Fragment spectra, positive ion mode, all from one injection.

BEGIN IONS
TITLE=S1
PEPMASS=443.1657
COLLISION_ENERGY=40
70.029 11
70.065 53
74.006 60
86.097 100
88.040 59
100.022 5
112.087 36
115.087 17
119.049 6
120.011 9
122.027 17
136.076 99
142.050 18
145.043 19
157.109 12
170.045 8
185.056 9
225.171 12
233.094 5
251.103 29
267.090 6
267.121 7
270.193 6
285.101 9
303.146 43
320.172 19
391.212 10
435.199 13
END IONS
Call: Low-mass fragments fit 170.045 C7H8NO4+, 157.109 C6H13N4O+, 142.050 C6H8NO3+, 136.076 C8H10NO+, 115.087 C5H11N2O+, 112.087 C5H10N3+, 88.040 C3H6NO2+, 86.097 C5H12N+, 70.065 C4H8N+, 70.029 C3H4NO+.

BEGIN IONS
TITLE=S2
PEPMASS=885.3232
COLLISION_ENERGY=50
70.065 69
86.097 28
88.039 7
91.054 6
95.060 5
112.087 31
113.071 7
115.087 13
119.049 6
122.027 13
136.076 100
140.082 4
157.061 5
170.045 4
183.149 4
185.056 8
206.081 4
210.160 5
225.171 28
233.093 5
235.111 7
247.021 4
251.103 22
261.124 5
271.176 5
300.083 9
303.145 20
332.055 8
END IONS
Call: Ion formula probably C35H53N10O13S2+. (p = 0.53).
Peaks:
- 70.065 = C4H8N+
- 86.097 = C5H12N+
- 88.039 = C3H6NO2+
- 91.054 = C7H7+
- 95.060 = C5H7N2+
- 112.087 = C5H10N3+
- 113.071 = C5H9N2O+
- 115.087 = C5H11N2O+
- 119.049 = C8H7O+
- 122.027 = C3H8NO2S+
- 136.076 = C8H10NO+
- 157.061 = C6H9N2O3+
- 170.045 = C7H8NO4+
- 185.056 = C7H9N2O4+
- 206.081 = C11H12NO3+
- 210.160 = C11H20N3O+
- 225.171 = C11H21N4O+
- 235.111 = C9H19N2O3S+
- 251.103 = C12H15N2O4+
- 271.176 = C12H23N4O3+
- 300.083 = C11H14N3O7+

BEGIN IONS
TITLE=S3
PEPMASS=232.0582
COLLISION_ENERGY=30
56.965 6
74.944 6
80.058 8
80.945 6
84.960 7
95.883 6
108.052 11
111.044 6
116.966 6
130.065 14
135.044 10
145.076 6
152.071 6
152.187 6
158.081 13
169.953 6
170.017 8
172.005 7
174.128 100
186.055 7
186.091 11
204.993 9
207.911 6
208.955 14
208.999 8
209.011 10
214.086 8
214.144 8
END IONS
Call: The ion is C10H11NNaO4+. Another ion of the same compound would help confirm this. Some main peaks are unassigned, so the spectrum may be mixed.

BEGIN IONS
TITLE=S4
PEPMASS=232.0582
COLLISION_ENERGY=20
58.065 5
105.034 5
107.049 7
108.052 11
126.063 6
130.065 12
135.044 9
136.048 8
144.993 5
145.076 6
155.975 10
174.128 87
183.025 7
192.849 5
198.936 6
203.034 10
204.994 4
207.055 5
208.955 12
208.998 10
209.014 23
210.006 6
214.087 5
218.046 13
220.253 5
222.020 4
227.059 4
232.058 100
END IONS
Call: The ion is C10H11NNaO4+. Another ion of the same compound would help confirm this.

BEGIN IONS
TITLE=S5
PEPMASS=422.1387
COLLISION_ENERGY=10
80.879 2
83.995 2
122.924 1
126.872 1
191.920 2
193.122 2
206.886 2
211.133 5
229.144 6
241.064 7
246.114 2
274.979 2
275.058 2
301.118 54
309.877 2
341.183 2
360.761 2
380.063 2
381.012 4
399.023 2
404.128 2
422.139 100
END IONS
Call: C19H24N3O6S+; most likely C19H23N3O6S as [M+H]+. No structure assigned. A better scan would help confirm this. (p = 0.78).
Peaks:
- 211.133 = C12H19O3+
- 241.064 = C10H13N2O3S+
- 301.118 = C16H17N2O4+
- 422.139 = precursor

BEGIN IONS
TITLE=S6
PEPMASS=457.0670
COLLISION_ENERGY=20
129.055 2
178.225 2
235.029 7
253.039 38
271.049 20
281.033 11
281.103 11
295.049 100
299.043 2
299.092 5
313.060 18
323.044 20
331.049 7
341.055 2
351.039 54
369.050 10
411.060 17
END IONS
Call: Tentative formulas, best first: C16H17N4O10S+ (94% of fragment height).

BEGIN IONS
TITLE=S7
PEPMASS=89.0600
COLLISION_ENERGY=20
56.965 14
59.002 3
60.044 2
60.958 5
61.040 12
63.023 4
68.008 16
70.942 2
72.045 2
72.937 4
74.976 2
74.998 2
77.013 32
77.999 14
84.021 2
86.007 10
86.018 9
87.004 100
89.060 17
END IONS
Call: Ion formula probably C4H9O2+. Possibly formed in the source. Some main peaks are unassigned, so the spectrum may be mixed.

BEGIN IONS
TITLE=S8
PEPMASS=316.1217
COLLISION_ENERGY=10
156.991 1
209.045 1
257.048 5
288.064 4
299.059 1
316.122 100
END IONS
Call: C14H22NO5S+; most likely C14H22NO5S as [M]+. No structure assigned. A better scan would help confirm this. (p = 0.79).
Peaks:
- 209.045 = C10H9O5+
- 257.048 = C11H13O5S+ (C3H9N lost)
- 316.122 = precursor
Structure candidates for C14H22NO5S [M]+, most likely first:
- CSCc1ccc(C(=O)OC(CC(=O)O)C[N+](C)(C)C)o1 (in silico): 0.15
- none of these: 0.85

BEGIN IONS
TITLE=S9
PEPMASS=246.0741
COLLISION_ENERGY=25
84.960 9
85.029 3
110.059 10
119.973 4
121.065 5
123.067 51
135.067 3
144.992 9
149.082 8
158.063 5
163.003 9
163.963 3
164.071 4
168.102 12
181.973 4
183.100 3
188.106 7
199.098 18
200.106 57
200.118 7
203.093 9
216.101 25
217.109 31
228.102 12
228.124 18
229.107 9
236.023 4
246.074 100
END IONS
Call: Low-mass fragments fit 149.082 C7H9N4+, 135.067 C6H7N4+, 123.067 C5H7N4+, 121.065 C8H9O+.

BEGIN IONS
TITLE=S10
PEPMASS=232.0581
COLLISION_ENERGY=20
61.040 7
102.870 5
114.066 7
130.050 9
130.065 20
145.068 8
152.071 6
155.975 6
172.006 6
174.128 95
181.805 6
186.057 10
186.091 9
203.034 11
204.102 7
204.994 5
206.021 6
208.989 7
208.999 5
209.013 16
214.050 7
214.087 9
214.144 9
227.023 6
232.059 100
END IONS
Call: The ion is C10H11NNaO4+. Another ion of the same compound would help confirm this.

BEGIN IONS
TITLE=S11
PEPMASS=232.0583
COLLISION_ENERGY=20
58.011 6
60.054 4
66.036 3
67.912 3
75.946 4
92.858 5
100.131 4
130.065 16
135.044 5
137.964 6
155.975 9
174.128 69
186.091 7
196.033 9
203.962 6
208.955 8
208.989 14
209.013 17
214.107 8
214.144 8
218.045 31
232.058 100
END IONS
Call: The ion is C10H11NNaO4+. Another ion of the same compound would help confirm this.

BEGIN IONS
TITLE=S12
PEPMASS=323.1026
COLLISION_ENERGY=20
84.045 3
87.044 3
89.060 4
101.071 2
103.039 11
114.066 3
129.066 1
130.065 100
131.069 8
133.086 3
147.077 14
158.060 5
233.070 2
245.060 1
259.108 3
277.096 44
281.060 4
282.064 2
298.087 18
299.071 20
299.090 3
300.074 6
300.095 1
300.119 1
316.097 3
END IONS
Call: Losses from the precursor: CH2O2 to 277.096. Low-mass fragments fit 147.077 C5H11N2O3+, 130.065 C9H8N+, 103.039 C4H7O3+.

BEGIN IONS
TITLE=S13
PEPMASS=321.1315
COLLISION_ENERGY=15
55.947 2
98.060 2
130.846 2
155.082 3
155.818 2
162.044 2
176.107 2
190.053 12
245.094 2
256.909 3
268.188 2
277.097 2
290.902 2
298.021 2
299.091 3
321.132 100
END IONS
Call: Low-mass fragments fit 155.082 C7H11N2O2+, 98.060 C5H8NO+.

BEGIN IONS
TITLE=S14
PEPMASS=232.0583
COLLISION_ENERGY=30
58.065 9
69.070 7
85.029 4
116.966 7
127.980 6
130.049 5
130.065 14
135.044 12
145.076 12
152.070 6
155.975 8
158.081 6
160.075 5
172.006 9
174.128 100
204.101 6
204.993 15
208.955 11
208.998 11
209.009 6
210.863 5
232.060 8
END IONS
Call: The ion is C10H11NNaO4+. Another ion of the same compound would help confirm this. Some main peaks are unassigned, so the spectrum may be mixed.

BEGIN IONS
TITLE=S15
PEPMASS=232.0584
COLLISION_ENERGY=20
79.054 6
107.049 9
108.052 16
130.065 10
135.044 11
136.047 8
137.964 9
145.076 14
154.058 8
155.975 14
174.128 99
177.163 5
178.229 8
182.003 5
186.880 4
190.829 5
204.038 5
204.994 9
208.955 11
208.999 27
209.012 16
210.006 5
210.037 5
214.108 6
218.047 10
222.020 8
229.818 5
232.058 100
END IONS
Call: The ion is C10H11NNaO4+. Another ion of the same compound would help confirm this.

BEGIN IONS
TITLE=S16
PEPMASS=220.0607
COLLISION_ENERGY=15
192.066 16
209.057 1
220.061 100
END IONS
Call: [M+H]+ of C11H9NO4; best candidate, uncertain: 4-hydroxy-8-methoxyquinoline-2-carboxylic acid, COc1cccc2c(O)cc(C(=O)O)nc12. Class: Quinolines and derivatives. A better scan would help confirm this. (p = 0.51).
Peaks:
- 192.066 = C10H10NO3+ (CO lost)
- 220.061 = precursor
Structure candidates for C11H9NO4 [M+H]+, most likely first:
- 4-hydroxy-8-methoxyquinoline-2-carboxylic acid, COc1cccc2c(O)cc(C(=O)O)nc12: 0.51
- none of these: 0.49

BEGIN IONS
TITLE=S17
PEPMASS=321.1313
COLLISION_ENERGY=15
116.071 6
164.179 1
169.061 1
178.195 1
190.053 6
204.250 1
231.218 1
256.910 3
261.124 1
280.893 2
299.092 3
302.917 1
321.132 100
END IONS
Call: Low-mass fragments fit 169.061 C7H9N2O3+, 116.071 C5H10NO2+.

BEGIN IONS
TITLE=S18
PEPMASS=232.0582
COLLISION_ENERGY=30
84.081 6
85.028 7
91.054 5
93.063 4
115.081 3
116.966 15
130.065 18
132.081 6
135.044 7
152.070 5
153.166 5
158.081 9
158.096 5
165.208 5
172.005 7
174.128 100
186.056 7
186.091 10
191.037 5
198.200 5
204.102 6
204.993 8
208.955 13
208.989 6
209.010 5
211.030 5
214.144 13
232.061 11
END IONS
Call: The ion is C10H11NNaO4+. Another ion of the same compound would help confirm this. Some main peaks are unassigned, so the spectrum may be mixed.

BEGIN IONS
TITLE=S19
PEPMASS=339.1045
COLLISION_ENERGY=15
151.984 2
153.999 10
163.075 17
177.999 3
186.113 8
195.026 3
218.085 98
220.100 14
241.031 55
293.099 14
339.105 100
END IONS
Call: [M+H]+ of C12H22N2O5S2; best candidate, uncertain: CCCCCC(=O)NC(CSSCC(N)C(=O)O)C(=O)O. Class: Carboxylic acids and derivatives. (p = 0.63).
Peaks:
- 153.999 = C3H8NO2S2+
- 163.075 = C10H11O2+
- 186.113 = C9H16NO3+
- 218.085 = C9H16NO3S+
- 220.100 = C9H18NO3S+
- 241.031 = C6H13N2O4S2+ (C6H10O lost)
- 293.099 = C11H21N2O3S2+ (CH2O2 lost)
- 339.105 = precursor
Structure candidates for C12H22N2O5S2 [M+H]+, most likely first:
- CCCCCC(=O)NC(CSSCC(N)C(=O)O)C(=O)O: 0.63
- none of these: 0.37

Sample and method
Organism listed for the study: Homo sapiens
Data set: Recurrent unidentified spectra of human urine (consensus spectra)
